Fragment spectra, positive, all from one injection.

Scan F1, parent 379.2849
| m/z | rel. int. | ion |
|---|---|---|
| 91.0549 | 42 | C7H7+ |
| 93.0698 | 74 | C7H9+ |
| 105.0703 | 101 | C8H9+ |
| 107.0854 | 318 | C8H11+ |
| 121.0642 | 128 | C8H9O+ |
| 123.0444 | 43 | C7H7O2+ |
| 133.1010 | 797 | C10H13+ |
| 134.1039 | 74 |  |
| 135.1165 | 186 | C10H15+ |
| 137.0592 | 47 | C8H9O2+ |
| 151.1119 | 49 | C10H15O+ |
| 161.0962 | 619 | C11H13O+ |
| 162.0993 | 82 |  |
| 179.1068 | 999 | C11H15O2+ |
| 180.1090 | 102 |  |
What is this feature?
C23H39O4+; most likely C23H38O4 as [M+H]+. No structure assigned. It comes off at 543 s.
Candidates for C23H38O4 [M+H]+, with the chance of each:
CCCCCCCCCCCC(=O)OC1CC(C)(C)C2=CC(=O)OC2(C)C1 (in silico), p=0.19
something else, p=0.81

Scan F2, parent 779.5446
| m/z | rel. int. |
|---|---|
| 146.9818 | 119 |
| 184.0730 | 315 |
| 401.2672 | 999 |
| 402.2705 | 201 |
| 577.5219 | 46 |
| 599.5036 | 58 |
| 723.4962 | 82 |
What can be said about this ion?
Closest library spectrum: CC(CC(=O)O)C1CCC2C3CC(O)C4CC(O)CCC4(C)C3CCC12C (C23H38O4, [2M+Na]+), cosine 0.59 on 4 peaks; too weak to name it. It comes off at 544 s.

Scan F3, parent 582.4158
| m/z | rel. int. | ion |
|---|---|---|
| 109.1003 | 55 | C8H13+ |
| 133.1015 | 102 | C10H13+ |
| 137.0595 | 999 | C8H9O2+ |
| 138.0623 | 91 |  |
| 151.1109 | 105 | C10H15O+ |
| 168.1378 | 202 | C10H18NO+ |
Best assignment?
Ion formula probably C36H56NO5+. It comes off at 555 s.

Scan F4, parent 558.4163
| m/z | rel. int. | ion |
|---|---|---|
| 109.1002 | 60 |  |
| 130.0867 | 55 | C6H12NO2+ |
| 133.1015 | 63 | C10H13+ |
| 137.0600 | 999 | C8H9O2+ |
| 138.0618 | 42 |  |
| 151.1117 | 101 | C10H15O+ |
| 165.0898 | 66 |  |
| 168.1372 | 156 |  |
| 227.1263 | 49 |  |
| 249.1112 | 40 |  |
Which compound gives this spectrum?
Ion formula probably C34H56NO5+. It comes off at 567 s.

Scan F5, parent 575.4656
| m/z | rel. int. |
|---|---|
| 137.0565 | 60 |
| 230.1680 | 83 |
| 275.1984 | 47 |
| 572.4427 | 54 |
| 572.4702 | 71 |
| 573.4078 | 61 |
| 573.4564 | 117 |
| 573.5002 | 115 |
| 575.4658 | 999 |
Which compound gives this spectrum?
Ion formula probably C36H63O5+. This scan alone may not settle the call. It comes off at 622 s.

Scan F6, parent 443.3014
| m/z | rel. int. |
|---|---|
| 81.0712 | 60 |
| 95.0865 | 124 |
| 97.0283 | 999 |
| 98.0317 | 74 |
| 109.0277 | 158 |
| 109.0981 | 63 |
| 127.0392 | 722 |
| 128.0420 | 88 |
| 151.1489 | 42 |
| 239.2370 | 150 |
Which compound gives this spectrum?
Small ions: 127.0392 C6H7O3+, 97.0283 C5H5O2+. Formula candidates: C25H39N4O3+ (score 0.11, explains 67%). It comes off at 511 s.

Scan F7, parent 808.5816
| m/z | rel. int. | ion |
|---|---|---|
| 146.9812 | 389 | C2H5NaO4P+ |
| 184.0732 | 999 |  |
| 185.0770 | 48 |  |
| 603.5359 | 151 | C39H71O4+ |
| 604.5364 | 65 |  |
| 625.5156 | 331 |  |
| 626.5209 | 123 |  |
| 749.5084 | 361 | C41H75NaO8P+ (loss of C3H9N) |
| 750.5145 | 162 |  |
| 751.5164 | 41 |  |
| 808.5815 | 535 | precursor |
What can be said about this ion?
Ion formula probably C44H84NNaO8P+. This ion alone may not settle the call. It comes off at 549 s.

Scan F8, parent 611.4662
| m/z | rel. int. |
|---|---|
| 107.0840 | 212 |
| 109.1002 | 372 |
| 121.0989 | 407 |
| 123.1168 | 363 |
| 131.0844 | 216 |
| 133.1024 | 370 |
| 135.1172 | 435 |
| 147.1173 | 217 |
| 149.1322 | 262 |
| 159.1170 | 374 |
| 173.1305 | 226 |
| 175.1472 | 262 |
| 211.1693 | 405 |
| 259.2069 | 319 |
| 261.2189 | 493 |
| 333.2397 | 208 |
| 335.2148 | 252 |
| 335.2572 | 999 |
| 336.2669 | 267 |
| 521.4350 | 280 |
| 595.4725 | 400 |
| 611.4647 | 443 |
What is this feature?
C39H63O5+; most likely C39H62O5 as [M+H]+. No structure assigned. It comes off at 550 s.

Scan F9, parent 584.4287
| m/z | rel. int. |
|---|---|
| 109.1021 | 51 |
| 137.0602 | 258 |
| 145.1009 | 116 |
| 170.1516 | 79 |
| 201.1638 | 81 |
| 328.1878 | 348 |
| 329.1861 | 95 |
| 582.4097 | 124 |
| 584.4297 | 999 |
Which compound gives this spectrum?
Small ions: 145.1009 C11H13+, 137.0602 C8H9O2+. It comes off at 603 s.

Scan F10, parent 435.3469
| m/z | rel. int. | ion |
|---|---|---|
| 93.0710 | 51 |  |
| 107.0855 | 206 | C8H11+ |
| 121.0634 | 52 |  |
| 133.1012 | 474 | C10H13+ |
| 135.1165 | 128 | C10H15+ |
| 151.1142 | 55 |  |
| 161.0961 | 396 | C11H13O+ |
| 162.1010 | 53 |  |
| 179.1068 | 999 | C11H15O2+ |
| 180.1076 | 139 |  |
| 197.1157 | 54 |  |
Which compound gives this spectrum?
[M+H]+ of C27H46O4; a weak lead is 3-O-palmitoylloliolide, CCCCCCCCCCCCCCCC(=O)OC1CC(C)(C)C2=CC(=O)OC2(C)C1 or something close to it. It comes off at 607 s.
Candidates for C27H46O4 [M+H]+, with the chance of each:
3-O-palmitoylloliolide, CCCCCCCCCCCCCCCC(=O)OC1CC(C)(C)C2=CC(=O)OC2(C)C1, p=0.52
something else, p=0.48

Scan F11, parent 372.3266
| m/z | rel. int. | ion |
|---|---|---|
| 103.0538 | 64 | C8H7+ |
| 115.0527 | 29 |  |
| 130.0646 | 490 | C9H8N+ |
| 131.0700 | 57 |  |
| 148.0758 | 629 | C9H10NO+ |
| 149.0791 | 59 |  |
| 372.3264 | 999 | precursor |
Identity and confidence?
C25H42NO+; most likely C25H41NO as [M+H]+. No structure assigned. It comes off at 576 s.
Candidates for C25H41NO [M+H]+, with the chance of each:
N-hexadecyl-3-phenylprop-2-enamide, CCCCCCCCCCCCCCCCNC(=O)C=Cc1ccccc1, p=0.21
CCCCCCCCCCCCCCCC[N+]([O-])=CC=Cc1ccccc1 (in silico), p=0.15
something else, p=0.64

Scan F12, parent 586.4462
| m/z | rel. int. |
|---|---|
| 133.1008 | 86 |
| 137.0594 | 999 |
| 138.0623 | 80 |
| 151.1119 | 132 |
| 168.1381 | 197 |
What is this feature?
Formula candidates: C36H60NO5+ (score 0.75, explains 77%). Assuming C36H60NO5+: peaks explained: 168.1381 C10H18NO+, 151.1119 C10H15O+, 137.0594 C8H9O2+, 133.1008 C10H13+. It comes off at 595 s.

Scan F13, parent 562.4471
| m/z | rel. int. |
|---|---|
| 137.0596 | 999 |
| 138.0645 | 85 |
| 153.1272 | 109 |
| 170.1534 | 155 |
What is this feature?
Formula candidates: C34H60NO5+ (score 0.79, explains 57%). Assuming C34H60NO5+: fragments: 170.1534 C10H20NO+, 153.1272 C10H17O+, 137.0596 C8H9O2+. It comes off at 602 s.

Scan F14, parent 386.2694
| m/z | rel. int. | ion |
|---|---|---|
| 108.0446 | 999 | C6H6NO+ |
| 110.0601 | 47 | C6H8NO+ |
| 126.0569 | 196 |  |
| 137.0595 | 62 | C8H9O2+ |
What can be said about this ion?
Ion formula probably C24H36NO3+. It comes off at 493 s.
Candidates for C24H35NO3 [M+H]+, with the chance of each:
CC12CCC(O)CC1CCC1C2CCC2(C)C(O)(c3cccnc3)CCC12O, p=0.12
[hydroxy(pyridin-3-yl)methyl] octadeca-9,12,15-trienoate, CCC=CCC=CCC=CCCCCCCCC(=O)OC(O)c1cccnc1, p=0.05
Cc1c(O)c(=O)ccn1CCCCc1cc(C(C)(C)C)c(O)c(C(C)(C)C)c1, p=0.05
something else, p=0.78

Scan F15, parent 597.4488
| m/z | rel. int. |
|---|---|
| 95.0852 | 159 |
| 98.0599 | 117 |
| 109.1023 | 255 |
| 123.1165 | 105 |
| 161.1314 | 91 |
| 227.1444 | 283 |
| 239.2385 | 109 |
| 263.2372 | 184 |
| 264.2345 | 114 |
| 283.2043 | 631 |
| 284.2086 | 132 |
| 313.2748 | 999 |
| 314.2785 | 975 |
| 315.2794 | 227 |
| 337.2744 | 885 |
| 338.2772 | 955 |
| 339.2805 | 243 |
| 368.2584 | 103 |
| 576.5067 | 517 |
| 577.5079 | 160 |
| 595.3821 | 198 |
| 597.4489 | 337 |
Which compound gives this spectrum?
Ion formula probably C36H62NaO5+. This ion alone may not settle the call. It comes off at 637 s.

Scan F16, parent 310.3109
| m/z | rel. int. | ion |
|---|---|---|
| 83.0811 | 56 |  |
| 97.1014 | 108 | C7H13+ |
| 111.1174 | 107 | C8H15+ (loss of C12H25NO) |
| 122.0356 | 65 |  |
| 137.0599 | 754 |  |
| 139.0685 | 66 |  |
| 142.1562 | 65 |  |
| 156.1747 | 60 | C10H22N+ (loss of C10H18O) |
| 170.1555 | 82 |  |
| 184.1666 | 57 |  |
| 198.2238 | 101 |  |
| 212.2383 | 198 | C14H30N+ (loss of C6H10O) |
| 226.2542 | 53 |  |
| 240.2343 | 60 |  |
| 268.3001 | 999 | C18H38N+ (loss of C2H2O) |
| 269.3033 | 218 |  |
| 310.3086 | 373 | precursor |
Identity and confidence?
Ion formula probably C20H40NO+. It comes off at 549 s.

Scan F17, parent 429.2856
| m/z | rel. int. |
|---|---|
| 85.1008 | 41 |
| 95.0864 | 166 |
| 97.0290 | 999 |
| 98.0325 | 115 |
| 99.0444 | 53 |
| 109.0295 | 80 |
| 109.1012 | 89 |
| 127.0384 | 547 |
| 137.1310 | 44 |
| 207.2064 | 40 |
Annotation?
Small ions: 109.1012 C8H13+, 99.0444 C5H7O2+, 97.0290 C5H5O2+. It comes off at 488 s.

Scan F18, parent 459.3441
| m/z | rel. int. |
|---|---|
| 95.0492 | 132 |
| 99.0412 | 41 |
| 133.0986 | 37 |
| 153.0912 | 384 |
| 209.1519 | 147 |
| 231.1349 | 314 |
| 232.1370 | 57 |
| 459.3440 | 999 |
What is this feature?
Small ions: 95.0492 C6H7O+. Formula candidates: C27H48NaO4+ (score 0.08, explains 91%). It comes off at 596 s.

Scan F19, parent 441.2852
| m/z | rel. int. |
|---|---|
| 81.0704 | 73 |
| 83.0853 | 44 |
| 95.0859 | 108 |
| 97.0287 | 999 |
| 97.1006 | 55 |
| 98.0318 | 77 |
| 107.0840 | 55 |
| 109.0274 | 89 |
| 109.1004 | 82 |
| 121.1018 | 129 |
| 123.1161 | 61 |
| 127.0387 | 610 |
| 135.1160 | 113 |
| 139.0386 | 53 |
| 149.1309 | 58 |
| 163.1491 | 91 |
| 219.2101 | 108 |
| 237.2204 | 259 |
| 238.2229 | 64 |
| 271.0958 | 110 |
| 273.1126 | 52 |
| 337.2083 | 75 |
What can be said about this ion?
Small ions: 121.1018 C9H13+, 97.1006 C7H13+, 97.0287 C5H5O2+, 95.0859 C7H11+, 81.0704 C6H9+. It comes off at 484 s.

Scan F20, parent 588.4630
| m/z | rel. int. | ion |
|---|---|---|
| 135.1159 | 49 |  |
| 137.0595 | 999 | C8H9O2+ |
| 138.0631 | 91 |  |
| 153.1285 | 111 | C10H17O+ |
| 170.1541 | 157 | C10H20NO+ |
What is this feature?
Ion formula probably C36H62NO5+. It comes off at 605 s.
Candidates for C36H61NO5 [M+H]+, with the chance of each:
CCCCCCCCCCCCCCCCCC(=O)OC(CCCC=CC(C)C)C(=O)NCc1ccc(O)c(OC)c1, p=0.28
something else, p=0.72

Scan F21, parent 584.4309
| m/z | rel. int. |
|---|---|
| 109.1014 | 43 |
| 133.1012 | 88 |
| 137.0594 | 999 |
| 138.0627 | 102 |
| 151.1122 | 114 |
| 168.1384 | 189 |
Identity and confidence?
Small ions: 168.1384 C10H18NO+, 151.1122 C10H15O+, 133.1012 C10H13+. It comes off at 574 s.

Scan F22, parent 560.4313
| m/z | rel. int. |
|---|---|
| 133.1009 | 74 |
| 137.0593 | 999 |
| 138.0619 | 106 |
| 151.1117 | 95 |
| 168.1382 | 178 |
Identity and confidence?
Small ions: 168.1382 C10H18NO+, 151.1117 C10H15O+, 133.1009 C10H13+. It comes off at 592 s.

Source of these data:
Source given for the study: food metagenome
Mass spectrometer: maXis
Sample: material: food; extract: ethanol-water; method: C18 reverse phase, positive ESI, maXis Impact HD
Title: GFOP - Food - Plate1-26;28
